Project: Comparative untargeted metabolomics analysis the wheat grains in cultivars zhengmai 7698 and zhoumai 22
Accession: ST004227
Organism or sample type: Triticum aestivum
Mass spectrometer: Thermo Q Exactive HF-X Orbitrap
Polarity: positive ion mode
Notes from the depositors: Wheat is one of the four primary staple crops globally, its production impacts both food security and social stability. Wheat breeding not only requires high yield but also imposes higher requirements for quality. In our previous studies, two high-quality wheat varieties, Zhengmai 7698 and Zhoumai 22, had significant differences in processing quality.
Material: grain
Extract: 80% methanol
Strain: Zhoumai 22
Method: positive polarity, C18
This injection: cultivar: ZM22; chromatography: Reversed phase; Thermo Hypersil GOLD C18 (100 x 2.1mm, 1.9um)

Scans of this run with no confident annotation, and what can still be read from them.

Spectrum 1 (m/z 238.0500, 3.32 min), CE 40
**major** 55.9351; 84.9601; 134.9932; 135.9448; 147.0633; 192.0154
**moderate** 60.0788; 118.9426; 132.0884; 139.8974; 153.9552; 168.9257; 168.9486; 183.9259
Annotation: Likely inorganic or metal-containing ion. Confidence 0.65. The spectrum may be mixed.

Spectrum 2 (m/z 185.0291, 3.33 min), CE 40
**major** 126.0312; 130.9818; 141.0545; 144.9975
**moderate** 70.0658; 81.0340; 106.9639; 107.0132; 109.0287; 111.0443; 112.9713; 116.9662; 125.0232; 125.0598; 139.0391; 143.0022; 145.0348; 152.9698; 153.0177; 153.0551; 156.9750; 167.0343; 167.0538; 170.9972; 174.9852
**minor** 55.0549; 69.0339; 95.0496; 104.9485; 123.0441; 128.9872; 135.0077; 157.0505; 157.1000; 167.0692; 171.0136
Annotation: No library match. Formula: undetermined. Small ions: 153.0551 C8H9O3+, 81.0340 C5H5O+, 55.0549 C4H7+. The spectrum may be mixed.

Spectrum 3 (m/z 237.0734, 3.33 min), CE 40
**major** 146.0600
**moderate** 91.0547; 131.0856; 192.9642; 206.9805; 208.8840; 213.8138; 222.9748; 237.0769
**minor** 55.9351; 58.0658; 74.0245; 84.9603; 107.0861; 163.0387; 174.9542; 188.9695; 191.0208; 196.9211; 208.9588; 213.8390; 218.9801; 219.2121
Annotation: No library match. Formula: undetermined. Small ions: 146.0600 C9H8NO+, 107.0861 C8H11+, 91.0547 C7H7+, 58.0658 C3H8N+. The spectrum may be mixed.

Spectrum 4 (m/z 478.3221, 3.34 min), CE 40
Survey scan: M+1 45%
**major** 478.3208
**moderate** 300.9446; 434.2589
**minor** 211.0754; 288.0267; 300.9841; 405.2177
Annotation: Best ion formula, uncertain: C33H40N3+. This scan alone may not settle the call.

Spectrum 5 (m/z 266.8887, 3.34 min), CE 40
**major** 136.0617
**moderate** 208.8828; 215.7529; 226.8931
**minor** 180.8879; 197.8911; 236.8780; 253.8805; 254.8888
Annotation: Likely inorganic or metal-containing ion. Confidence 0.80. The spectrum may be mixed.

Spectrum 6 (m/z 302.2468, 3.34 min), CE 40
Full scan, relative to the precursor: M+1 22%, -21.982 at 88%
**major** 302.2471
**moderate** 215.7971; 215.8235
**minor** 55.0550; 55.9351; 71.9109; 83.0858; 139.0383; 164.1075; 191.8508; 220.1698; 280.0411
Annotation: Best ion formula, uncertain: C20H32NO+. This scan alone may not settle the call.

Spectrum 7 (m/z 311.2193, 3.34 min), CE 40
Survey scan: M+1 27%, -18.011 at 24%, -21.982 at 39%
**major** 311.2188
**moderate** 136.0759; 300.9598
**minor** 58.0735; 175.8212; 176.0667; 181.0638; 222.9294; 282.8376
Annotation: Best ion formula, uncertain: C16H32NaO4+. This ion alone may not settle the call.

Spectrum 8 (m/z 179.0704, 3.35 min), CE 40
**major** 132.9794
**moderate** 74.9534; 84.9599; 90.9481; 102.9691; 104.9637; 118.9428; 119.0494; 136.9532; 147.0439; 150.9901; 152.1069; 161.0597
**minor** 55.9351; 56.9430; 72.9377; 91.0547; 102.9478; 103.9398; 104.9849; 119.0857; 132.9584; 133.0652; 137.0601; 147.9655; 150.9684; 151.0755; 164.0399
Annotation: Best ion formula, uncertain: C10H11O3+. This spectrum alone may not be enough to confirm it. Much of the strong signal is not assigned to this ion. The spectrum may be mixed.

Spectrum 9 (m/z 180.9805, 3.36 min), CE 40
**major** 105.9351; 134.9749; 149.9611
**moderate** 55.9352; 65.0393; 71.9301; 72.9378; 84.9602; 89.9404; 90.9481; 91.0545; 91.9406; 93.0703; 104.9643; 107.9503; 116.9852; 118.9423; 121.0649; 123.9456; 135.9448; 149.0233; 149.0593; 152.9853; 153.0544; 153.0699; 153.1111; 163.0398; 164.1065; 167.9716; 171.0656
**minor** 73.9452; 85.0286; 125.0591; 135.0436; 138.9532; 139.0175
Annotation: Likely inorganic or metal-containing ion. Confidence 0.80. The spectrum may be mixed.

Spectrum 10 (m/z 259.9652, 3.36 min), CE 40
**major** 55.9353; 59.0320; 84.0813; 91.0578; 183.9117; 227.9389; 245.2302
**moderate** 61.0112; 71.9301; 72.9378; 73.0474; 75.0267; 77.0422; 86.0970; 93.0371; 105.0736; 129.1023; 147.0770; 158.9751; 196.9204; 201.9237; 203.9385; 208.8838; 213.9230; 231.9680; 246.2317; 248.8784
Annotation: Probably not a sample metabolite as such: iron adduct ion, FeC4H12O7S+. Confidence 0.86. The spectrum may be mixed.

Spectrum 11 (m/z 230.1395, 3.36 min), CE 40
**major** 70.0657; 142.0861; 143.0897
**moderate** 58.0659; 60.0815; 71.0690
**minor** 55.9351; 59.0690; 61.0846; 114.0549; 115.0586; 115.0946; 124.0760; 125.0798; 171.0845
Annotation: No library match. Formula: undetermined. Small ions: 124.0760 C7H10NO+, 114.0549 C5H8NO2+, 70.0657 C4H8N+, 60.0815 C3H10N+. The spectrum may be mixed.

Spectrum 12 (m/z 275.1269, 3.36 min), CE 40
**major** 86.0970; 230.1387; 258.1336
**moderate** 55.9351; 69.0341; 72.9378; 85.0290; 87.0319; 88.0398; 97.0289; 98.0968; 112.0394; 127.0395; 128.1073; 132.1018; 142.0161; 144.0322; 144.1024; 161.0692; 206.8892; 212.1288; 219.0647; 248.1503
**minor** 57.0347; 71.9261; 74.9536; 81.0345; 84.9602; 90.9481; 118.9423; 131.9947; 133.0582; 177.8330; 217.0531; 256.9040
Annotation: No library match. Formula: undetermined. Small ions: 144.1024 C7H14NO2+, 128.1073 C7H14NO+, 127.0395 C6H7O3+, 112.0394 C5H6NO2+, 98.0968 C6H12N+, 97.0289 C5H5O2+, 88.0398 C3H6NO2+, 86.0970 C5H12N+, 85.0290 C4H5O2+, 69.0341 C4H5O+. The spectrum may be mixed.

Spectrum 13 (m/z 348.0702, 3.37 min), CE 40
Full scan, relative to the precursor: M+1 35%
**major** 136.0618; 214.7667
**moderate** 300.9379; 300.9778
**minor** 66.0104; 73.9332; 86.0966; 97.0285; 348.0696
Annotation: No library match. Formula: undetermined. Small ions: 136.0618 C5H6N5+, 97.0285 C5H5O2+, 86.0966 C5H12N+.

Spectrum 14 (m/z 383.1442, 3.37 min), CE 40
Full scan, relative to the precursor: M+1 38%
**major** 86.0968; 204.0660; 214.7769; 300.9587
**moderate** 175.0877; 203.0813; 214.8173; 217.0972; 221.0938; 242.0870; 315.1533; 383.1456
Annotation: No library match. Formula: undetermined. Precursor loses C6H12O6 to 203.0813. Small ions: 86.0968 C5H12N+.

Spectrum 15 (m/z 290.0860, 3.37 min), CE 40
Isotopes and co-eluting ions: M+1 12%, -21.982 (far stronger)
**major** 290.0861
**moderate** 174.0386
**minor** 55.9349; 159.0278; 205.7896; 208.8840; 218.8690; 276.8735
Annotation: C10H13N5NaO4+; most likely C10H13N5O4 as [M+Na]+. No structure assigned. Confidence 0.82.
Peak formulas, by exact mass: 290.0861 precursor; 174.0386 C5H5N5NaO+ loss of C5H8O3; 159.0278 C5H4N4NaO+ loss of C5H9NO3
Possible structures for C10H13N5O4 [M+Na]+ (probability): Nn1cnc2c(ncn2C2CC(O)C(CO)O2)c1=O 0.24; 2'-Deoxyguanosine, N=c1nc(O)c2ncn(C3CC(O)C(CO)O3)c2[nH]1 0.03; none of these 0.73

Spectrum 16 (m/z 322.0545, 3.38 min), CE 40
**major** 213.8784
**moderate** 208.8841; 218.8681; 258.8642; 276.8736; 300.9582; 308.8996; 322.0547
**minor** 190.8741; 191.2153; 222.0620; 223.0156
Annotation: Likely inorganic or metal-containing ion. Confidence 0.65. The spectrum may be mixed.
